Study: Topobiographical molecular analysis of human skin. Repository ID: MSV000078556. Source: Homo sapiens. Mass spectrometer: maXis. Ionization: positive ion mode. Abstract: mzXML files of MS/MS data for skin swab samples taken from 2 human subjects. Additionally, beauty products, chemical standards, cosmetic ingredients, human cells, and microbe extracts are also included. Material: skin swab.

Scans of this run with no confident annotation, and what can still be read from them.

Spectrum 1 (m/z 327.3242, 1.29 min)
Tall: m/z 285.2781 [C18H37O2+ loss of C3H6]
Medium: m/z 286.2808 303.2875
Short: m/z 97.1009 111.1217 117.0866 137.1293 151.1538 157.1244 159.1369 165.1620 167.1429 177.1638 187.1721 195.1765 196.1749 249.2556 [C18H33+ loss of C3H10O2] 267.2672 [C18H35O+ loss of C3H8O] 268.2737 285.7000 304.3116 317.3027
Interpretation: Tentative composition C21H43O2+. This scan alone may not settle the call. Estimated probability 0.89.
Structure candidates for C21H42O2 [M+H]+, most likely first: propyl octadecanoate, CCCCCCCCCCCCCCCCCC(=O)OCCC (15%); propan-2-yl octadecanoate, CCCCCCCCCCCCCCCCCC(=O)OC(C)C (7%); Pentadecyl hexanoate, CCCCCCCCCCCCCCCOC(=O)CCCCC (4%); not listed (74%)

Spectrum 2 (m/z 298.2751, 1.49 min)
Tall: m/z 257.2474 [C16H33O2+ loss of C2H3N]
Medium: m/z 239.2404 258.2509 275.2558
Short: m/z 113.1300 [C8H17+ loss of C10H19NO2] 123.1141 125.1344 137.1309 [C10H17+ loss of C8H19NO2] 160.1442 163.1395 167.1378 173.1500 201.1868 219.2198 221.2245 [C16H29+ loss of C2H7NO2] 226.9550 228.9151 237.1149 240.2387 255.2354 259.2500 296.2979
Interpretation: Tentative composition C18H36NO2+. This scan alone may not settle the call. Estimated probability 0.77.

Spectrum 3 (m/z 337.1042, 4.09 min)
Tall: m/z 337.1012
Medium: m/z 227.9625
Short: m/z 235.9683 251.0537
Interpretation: Tentative composition C18H18NaO5+. Another ion of the same compound would help confirm this.

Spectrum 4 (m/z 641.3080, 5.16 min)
Tall: m/z 233.0769 300.1114 434.1854 434.6866 435.1920 [C21H32NaO8+]
Medium: m/z 119.0842 131.0184 166.0368 175.0418 194.0617 202.0551 210.9050 219.0640 236.0919 242.0789 255.0261 257.0292 [C10H9O8+] 278.0897 301.1122 [C10H21O10+] 373.1221 391.1131 489.1763
Interpretation: Tentative composition C30H50NaO13+. Another ion of the same compound would help confirm this. Estimated probability 0.58.

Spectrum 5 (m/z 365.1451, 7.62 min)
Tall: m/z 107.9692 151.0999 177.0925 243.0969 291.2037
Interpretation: Tentative composition C19H22N2NaO4+. Another ion of the same compound would help confirm this.

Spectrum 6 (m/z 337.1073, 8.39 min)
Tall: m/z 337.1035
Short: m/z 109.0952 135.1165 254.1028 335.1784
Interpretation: Tentative composition C18H18NaO5+. Another ion of the same compound would help confirm this.

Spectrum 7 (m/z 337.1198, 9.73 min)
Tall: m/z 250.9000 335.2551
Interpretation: Tentative composition C16H23ClNaO4+. Another ion of the same compound would help confirm this.

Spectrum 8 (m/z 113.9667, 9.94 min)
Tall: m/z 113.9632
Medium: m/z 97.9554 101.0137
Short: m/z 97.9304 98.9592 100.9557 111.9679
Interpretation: Reads as inorganic or metal-containing ion. Estimated probability 0.80.

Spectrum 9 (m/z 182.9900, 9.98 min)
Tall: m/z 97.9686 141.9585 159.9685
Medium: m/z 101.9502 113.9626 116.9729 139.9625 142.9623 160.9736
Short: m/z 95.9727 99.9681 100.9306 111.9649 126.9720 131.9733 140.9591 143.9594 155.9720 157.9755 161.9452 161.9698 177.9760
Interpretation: Reads as inorganic or metal-containing ion. Estimated probability 0.80.

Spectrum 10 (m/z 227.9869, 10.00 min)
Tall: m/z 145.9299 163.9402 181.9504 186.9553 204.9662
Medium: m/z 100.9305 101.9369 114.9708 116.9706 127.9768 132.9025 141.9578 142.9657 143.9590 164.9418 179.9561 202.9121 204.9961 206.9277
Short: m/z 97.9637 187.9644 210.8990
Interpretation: Reads as inorganic or metal-containing ion. Estimated probability 0.80.
